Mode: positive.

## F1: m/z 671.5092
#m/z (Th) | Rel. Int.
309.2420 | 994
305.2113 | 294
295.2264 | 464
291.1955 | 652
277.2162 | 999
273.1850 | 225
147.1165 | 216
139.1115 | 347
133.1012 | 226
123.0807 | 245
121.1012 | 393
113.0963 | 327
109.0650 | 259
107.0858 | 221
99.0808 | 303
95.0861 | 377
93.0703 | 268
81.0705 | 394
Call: By mass alone: 133.1012 C10H13+, 123.0807 C8H11O+, 121.1012 C9H13+, 113.0963 C7H13O+, 109.0650 C7H9O+, 107.0858 C8H11+, 99.0808 C6H11O+, 95.0861 C7H11+, 93.0703 C7H9+, 81.0705 C6H9+. Retention time: 12.7 min.

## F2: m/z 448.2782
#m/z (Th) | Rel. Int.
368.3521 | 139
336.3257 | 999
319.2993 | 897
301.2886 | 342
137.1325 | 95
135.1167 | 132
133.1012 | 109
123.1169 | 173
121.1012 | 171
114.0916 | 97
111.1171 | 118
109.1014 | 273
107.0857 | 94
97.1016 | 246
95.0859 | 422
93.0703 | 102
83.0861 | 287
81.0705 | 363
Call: By mass alone: 137.1325 C10H17+, 135.1167 C10H15+, 133.1012 C10H13+, 123.1169 C9H15+, 121.1012 C9H13+, 114.0916 C6H12NO+, 111.1171 C8H15+, 109.1014 C8H13+, 107.0857 C8H11+, 97.1016 C7H13+, 95.0859 C7H11+, 93.0703 C7H9+, 83.0861 C6H11+, 81.0705 C6H9+. Retention time: 12.7 min.

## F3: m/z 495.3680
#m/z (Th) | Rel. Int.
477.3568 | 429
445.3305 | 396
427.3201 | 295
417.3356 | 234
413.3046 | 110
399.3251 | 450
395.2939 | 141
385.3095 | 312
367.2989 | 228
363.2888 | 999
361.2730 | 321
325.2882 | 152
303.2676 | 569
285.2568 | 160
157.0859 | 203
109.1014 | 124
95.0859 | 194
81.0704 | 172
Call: Likely formula C29H50O6 ([M+H]+, ion C29H51O6+). Retention time: 12.8 min.

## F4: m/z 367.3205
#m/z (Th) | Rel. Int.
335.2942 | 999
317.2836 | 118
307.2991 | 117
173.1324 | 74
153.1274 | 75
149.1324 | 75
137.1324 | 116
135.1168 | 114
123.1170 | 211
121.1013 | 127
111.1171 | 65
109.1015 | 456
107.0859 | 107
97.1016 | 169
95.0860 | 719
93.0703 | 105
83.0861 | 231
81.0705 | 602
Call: The ion is C23H43O3+. Estimated probability 0.99. Retention time: 12.8 min.
Annotated peaks: 81.0705 C6H9+; 83.0861 C6H11+; 93.0703 C7H9+; 95.0860 C7H11+; 97.1016 C7H13+; 107.0859 C8H11+; 109.1015 C8H13+; 111.1171 C8H15+; 121.1013 C9H13+; 123.1170 C9H15+; 135.1168 C10H15+; 137.1324 C10H17+; 149.1324 C11H17+; 153.1274 C10H17O+; 173.1324 C13H17+

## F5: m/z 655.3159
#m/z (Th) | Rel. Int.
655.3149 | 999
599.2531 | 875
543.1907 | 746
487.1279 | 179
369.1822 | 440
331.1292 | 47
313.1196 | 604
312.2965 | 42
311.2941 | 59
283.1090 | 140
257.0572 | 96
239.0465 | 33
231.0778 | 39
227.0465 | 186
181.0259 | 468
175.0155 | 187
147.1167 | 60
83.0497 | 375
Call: By mass alone: 147.1167 C11H15+, 83.0497 C5H7O+. Retention time: 12.8 min.

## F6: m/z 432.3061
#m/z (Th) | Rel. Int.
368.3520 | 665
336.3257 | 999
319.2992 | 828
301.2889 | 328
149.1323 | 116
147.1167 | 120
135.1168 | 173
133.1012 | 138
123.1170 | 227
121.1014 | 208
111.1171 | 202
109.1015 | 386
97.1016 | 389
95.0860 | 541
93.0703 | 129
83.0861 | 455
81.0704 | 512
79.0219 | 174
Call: By mass alone: 149.1323 C11H17+, 147.1167 C11H15+, 135.1168 C10H15+, 133.1012 C10H13+, 123.1170 C9H15+, 121.1014 C9H13+, 111.1171 C8H15+, 109.1015 C8H13+, 97.1016 C7H13+, 95.0860 C7H11+, 93.0703 C7H9+, 83.0861 C6H11+, 81.0704 C6H9+. Retention time: 12.8 min.

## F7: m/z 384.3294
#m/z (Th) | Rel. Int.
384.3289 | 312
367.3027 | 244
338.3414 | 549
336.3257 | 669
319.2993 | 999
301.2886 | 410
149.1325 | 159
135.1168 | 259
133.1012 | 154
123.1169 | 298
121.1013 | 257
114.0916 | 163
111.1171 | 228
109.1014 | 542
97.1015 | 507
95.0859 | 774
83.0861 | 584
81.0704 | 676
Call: Likely formula C23H45NOS ([M+H]+, ion C23H46NOS+). Estimated probability 0.85. Retention time: 12.8 min.
Annotated peaks: 81.0704 C6H9+; 83.0861 C6H11+; 95.0859 C7H11+; 97.1015 C7H13+; 109.1014 C8H13+; 111.1171 C8H15+; 114.0916 C6H12NO+; 121.1013 C9H13+; 123.1169 C9H15+; 133.1012 C10H13+; 135.1168 C10H15+; 149.1325 C11H17+; 367.3027 C23H43OS+ (loss of NH3); 384.3289 precursor

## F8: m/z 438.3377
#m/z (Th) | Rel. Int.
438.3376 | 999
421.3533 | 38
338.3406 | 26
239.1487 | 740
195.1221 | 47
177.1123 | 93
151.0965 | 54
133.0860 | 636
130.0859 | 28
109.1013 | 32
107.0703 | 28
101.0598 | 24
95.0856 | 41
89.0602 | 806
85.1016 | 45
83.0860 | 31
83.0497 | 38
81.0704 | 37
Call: By mass alone: 151.0965 C6H15O4+, 133.0860 C6H13O3+, 95.0856 C7H11+, 89.0602 C4H9O2+, 85.1016 C6H13+. Often a marker: 133.0860 (polyethylene glycol unit), 89.0602 (polyethylene glycol unit); isomers are possible. Retention time: 12.8 min.

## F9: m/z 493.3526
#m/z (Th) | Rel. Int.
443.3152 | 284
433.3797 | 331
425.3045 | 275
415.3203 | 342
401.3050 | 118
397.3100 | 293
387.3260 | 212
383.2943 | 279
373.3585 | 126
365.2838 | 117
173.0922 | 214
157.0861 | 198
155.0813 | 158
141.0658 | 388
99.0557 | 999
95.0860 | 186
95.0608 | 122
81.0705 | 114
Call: Ion formula probably C29H49O6+. Retention time: 12.8 min.

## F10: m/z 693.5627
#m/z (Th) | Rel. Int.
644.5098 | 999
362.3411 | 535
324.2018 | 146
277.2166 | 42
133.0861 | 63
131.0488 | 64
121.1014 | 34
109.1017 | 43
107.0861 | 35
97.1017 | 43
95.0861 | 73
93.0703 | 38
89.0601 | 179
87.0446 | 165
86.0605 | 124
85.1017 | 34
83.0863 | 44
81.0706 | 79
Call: By mass alone: 133.0861 C6H13O3+, 95.0861 C7H11+, 89.0601 C4H9O2+, 87.0446 C4H7O2+, 86.0605 C4H8NO+. Often a marker: 89.0601 (polyethylene glycol unit); isomers are possible. Retention time: 12.9 min.

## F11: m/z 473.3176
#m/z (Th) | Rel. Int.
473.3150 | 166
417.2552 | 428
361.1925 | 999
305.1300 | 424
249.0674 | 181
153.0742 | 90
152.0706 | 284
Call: Likely formula C29H45O3P ([M+H]+, ion C29H46O3P+). Class: Benzene and substituted derivatives. Estimated probability 0.90. Retention time: 12.9 min.
Possible structures for C29H45O3P [M+H]+ (probability): CC(C)(C)c1ccc(OP(C)(=O)Oc2ccc(C(C)(C)C)cc2C(C)(C)C)c(C(C)(C)C)c1 (0.25); bis(2,4-ditert-butylphenyl) methyl phosphite, COP(Oc1ccc(C(C)(C)C)cc1C(C)(C)C)Oc1ccc(C(C)(C)C)cc1C(C)(C)C (0.14); Cc1cc(C(C)(C)C)c(OP(O)Oc2ccc(C(C)(C)C)cc2C(C)(C)C)c(C(C)(C)C)c1 (0.11); other (0.50)
Annotated peaks: 249.0674 C13H14O3P+; 305.1300 C17H22O3P+; 361.1925 C21H30O3P+; 417.2552 C25H38O3P+ (loss of C4H8); 473.3150 precursor

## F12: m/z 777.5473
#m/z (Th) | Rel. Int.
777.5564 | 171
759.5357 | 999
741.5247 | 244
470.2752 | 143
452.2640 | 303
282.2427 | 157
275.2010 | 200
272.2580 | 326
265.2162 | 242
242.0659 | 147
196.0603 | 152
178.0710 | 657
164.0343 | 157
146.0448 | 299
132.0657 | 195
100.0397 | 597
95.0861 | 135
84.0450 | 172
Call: Ion formula probably C40H77N2O12+. Estimated probability 0.57. Retention time: 12.9 min.
Annotated peaks: 84.0450 C4H6NO+; 95.0861 C7H11+; 100.0397 C4H6NO2+; 132.0657 C5H10NO3+; 146.0448 C5H8NO4+; 164.0343 C8H6NO3+; 178.0710 C6H12NO5+; 196.0603 C9H10NO4+; 242.0659 C10H12NO6+; 265.2162 C17H29O2+; 275.2010 C18H27O2+; 282.2427 C17H32NO2+; 777.5564 precursor

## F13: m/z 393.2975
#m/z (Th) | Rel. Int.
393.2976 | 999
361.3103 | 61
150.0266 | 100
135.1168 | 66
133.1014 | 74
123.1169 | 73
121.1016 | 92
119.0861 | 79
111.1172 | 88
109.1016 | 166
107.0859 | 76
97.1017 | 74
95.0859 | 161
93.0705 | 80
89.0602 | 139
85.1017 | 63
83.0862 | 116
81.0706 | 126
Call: Tentatively Di(2-ethylhexyl) adipate, CCCCC(CC)COC(=O)CCCCC(=O)OCC(CC)CCCC (C22H42O4, [M+Na]+). Class: Fatty Acyls. Another ion of the same compound would help confirm this. Estimated probability 0.66. Retention time: 12.9 min.
Annotated peaks: 81.0706 C6H9+; 83.0862 C6H11+; 85.1017 C6H13+; 93.0705 C7H9+; 95.0859 C7H11+; 97.1017 C7H13+; 107.0859 C8H11+; 109.1016 C8H13+; 111.1172 C8H15+; 119.0861 C9H11+; 121.1016 C9H13+; 123.1169 C9H15+; 133.1014 C10H13+; 135.1168 C10H15+; 393.2976 precursor

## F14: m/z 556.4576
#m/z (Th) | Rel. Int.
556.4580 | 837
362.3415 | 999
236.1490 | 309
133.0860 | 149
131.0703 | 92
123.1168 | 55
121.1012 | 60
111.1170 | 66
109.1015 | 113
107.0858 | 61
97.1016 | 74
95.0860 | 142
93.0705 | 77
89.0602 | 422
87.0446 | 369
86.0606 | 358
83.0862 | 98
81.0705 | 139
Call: Ion formula probably C32H62NO6+. This spectrum alone may not be enough to confirm it. Estimated probability 0.67. Retention time: 12.9 min.
Annotated peaks: 81.0705 C6H9+; 83.0862 C6H11+; 86.0606 C4H8NO+; 87.0446 C4H7O2+; 93.0705 C7H9+; 95.0860 C7H11+; 97.1016 C7H13+; 107.0858 C8H11+; 109.1015 C8H13+; 111.1170 C8H15+; 121.1012 C9H13+; 123.1168 C9H15+; 131.0703 C6H11O3+; 236.1490 C10H22NO5+; 362.3415 C24H44NO+; 556.4580 precursor

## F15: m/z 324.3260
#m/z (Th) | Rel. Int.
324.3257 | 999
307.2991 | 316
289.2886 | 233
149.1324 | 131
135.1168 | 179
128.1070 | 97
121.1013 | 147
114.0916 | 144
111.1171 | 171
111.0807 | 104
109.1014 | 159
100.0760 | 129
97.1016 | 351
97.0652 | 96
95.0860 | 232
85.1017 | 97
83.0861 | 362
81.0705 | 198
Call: Probably FA 21:1 amide, C21H41NO, as [M+H]+. Estimated probability 0.73. Retention time: 12.9 min.
Annotated peaks: 81.0705 C6H9+; 83.0861 C6H11+; 85.1017 C6H13+; 95.0860 C7H11+; 97.0652 C6H9O+; 97.1016 C7H13+; 100.0760 C5H10NO+; 109.1014 C8H13+; 111.0807 C7H11O+; 111.1171 C8H15+; 114.0916 C6H12NO+; 121.1013 C9H13+; 128.1070 C7H14NO+; 135.1168 C10H15+; 149.1324 C11H17+; 324.3257 precursor

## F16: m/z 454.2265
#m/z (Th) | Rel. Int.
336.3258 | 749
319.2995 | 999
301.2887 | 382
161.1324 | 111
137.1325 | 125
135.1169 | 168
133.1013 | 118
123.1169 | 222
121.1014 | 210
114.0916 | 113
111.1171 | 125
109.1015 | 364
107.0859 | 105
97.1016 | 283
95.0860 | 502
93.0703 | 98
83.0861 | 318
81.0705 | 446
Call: By mass alone: 161.1324 C12H17+, 137.1325 C10H17+, 135.1169 C10H15+, 133.1013 C10H13+, 123.1169 C9H15+, 121.1014 C9H13+, 114.0916 C6H12NO+, 111.1171 C8H15+, 109.1015 C8H13+, 107.0859 C8H11+, 97.1016 C7H13+, 95.0860 C7H11+, 93.0703 C7H9+, 83.0861 C6H11+, 81.0705 C6H9+. Retention time: 12.9 min.

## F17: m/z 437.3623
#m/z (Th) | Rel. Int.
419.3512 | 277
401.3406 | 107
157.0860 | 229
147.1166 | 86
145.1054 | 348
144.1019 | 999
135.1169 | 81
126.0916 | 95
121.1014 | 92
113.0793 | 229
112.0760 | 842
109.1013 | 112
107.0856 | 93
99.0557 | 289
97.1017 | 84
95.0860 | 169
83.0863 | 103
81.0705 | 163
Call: Ion formula probably C27H49O4+. Some main peaks are unassigned, so the spectrum may be mixed. Retention time: 13.0 min.

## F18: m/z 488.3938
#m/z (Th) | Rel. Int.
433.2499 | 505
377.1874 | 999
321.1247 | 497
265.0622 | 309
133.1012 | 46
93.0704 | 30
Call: The ion is C27H54NO6+. A better scan would help confirm this. Some main peaks are unassigned, so the spectrum may be mixed. Retention time: 13.0 min.

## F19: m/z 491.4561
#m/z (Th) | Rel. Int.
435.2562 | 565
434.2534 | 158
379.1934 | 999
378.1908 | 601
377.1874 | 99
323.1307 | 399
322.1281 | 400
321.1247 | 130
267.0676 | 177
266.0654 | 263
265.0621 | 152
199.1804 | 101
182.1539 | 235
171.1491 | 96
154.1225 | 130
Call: Ion formula probably C31H59N2O2+. A better scan would help confirm this. Some main peaks are unassigned, so the spectrum may be mixed. Retention time: 13.0 min.

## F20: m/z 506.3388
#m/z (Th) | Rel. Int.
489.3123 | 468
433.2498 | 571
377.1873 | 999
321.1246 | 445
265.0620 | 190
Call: Ion formula probably C29H49NO4P+. Retention time: 13.0 min.

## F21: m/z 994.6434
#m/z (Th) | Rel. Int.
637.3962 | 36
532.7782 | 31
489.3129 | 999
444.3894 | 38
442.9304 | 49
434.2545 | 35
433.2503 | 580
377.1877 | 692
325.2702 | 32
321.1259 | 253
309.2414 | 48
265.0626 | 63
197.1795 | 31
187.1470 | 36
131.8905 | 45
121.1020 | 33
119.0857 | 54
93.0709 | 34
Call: Likely formula C29H45O4P ([2M+NH4]+, ion C58H94NO8P2+). Class: Organic phosphoric acids and derivatives. Another ion of the same compound would help confirm this. Estimated probability 0.89. Retention time: 13.0 min.
Annotated peaks: 119.0857 C9H11+; 265.0626 C13H14O4P+; 321.1259 C17H22O4P+; 377.1877 C21H30O4P+; 433.2503 C25H38O4P+

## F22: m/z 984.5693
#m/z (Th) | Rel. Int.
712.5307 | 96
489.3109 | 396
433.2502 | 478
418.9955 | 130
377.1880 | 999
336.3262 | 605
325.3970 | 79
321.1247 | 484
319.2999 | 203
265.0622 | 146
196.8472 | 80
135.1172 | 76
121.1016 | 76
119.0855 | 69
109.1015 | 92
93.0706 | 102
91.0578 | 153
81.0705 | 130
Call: By mass alone: 135.1172 C10H15+, 121.1016 C9H13+, 119.0855 C9H11+, 109.1015 C8H13+, 81.0705 C6H9+. Retention time: 13.0 min.

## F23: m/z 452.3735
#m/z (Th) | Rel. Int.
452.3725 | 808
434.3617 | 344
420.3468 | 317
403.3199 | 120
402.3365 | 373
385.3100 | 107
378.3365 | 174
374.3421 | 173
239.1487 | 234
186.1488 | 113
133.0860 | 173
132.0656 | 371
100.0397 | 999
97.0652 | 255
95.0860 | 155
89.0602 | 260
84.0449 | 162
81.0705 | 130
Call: Ion formula probably C27H50NO4+. Estimated probability 0.86. Retention time: 13.0 min.
Annotated peaks: 81.0705 C6H9+; 84.0449 C4H6NO+; 95.0860 C7H11+; 97.0652 C6H9O+; 100.0397 C4H6NO2+; 132.0656 C5H10NO3+; 186.1488 C10H20NO2+; 374.3421 C25H44NO+ (loss of C2H6O3); 378.3365 C24H44NO2+ (loss of C3H6O2); 385.3100 C26H41O2+ (loss of CH9NO2); 402.3365 C26H44NO2+ (loss of CH6O2); 452.3725 precursor

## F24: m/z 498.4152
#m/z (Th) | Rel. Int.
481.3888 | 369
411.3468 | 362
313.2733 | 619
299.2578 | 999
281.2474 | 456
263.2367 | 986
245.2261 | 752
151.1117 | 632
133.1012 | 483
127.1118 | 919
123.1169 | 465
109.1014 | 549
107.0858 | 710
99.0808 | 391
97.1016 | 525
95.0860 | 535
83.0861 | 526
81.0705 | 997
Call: Likely formula C29H52O5 ([M+NH4]+, ion C29H56NO5+). Estimated probability 0.84. Retention time: 13.0 min.
Annotated peaks: 81.0705 C6H9+; 83.0861 C6H11+; 95.0860 C7H11+; 97.1016 C7H13+; 99.0808 C6H11O+; 107.0858 C8H11+; 109.1014 C8H13+; 123.1169 C9H15+; 127.1118 C8H15O+; 133.1012 C10H13+; 151.1117 C10H15O+; 245.2261 C18H29+; 263.2367 C18H31O+; 281.2474 C18H33O2+; 411.3468 C25H47O4+ (loss of C4H9NO); 481.3888 C29H53O5+ (loss of NH3)

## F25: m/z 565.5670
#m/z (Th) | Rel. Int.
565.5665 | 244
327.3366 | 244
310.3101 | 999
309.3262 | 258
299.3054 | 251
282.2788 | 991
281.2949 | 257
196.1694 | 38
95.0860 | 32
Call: The ion is C36H73N2O2+. Class: Fatty Acyls. Estimated probability 1.00. Retention time: 13.0 min.
Annotated peaks: 281.2949 C18H37N2+; 282.2788 C18H36NO+; 309.3262 C20H41N2+; 565.5665 precursor

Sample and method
Organism listed for the study: Microbiota
MS platform: Q Exactive
Material: coral reef dissolved organic matter
Method: Q Exactive
Title: 190325 TX CU18 MCSMAC MeOH H20 FA
Accession: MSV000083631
